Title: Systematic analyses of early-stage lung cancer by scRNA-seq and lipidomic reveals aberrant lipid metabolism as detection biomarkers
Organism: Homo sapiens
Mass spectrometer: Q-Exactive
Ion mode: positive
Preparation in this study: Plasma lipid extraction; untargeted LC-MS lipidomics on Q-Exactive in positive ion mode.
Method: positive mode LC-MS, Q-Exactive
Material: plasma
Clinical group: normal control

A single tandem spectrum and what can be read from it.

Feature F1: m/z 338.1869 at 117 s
{59.061 / 318 <C2H7N2+>; 85.029 / 43 <C4H5O2+>; 88.113 / 288 <C5H14N+>; 102.128 / 134 <C6H16N+>; 103.076 / 61 <C5H11O2+>; 222.116 / 67; 250.110 / 60; 251.118 / 125 <C16H15N2O+ (C4H9NO lost)>; 265.098 / 52 <C16H13N2O2+ (C4H11N lost)>; 266.106 / 81; 278.106 / 999 <C17H14N2O2+•>; 279.110 / 152; 293.094 / 91; 324.101 / 61; 338.187 / 970 <C20H24N3O2+ (precursor)>}
Interpretation: C20H24N3O2+; most likely C20H23N3O2 as [M+H]+. No structure assigned. (p = 0.82)
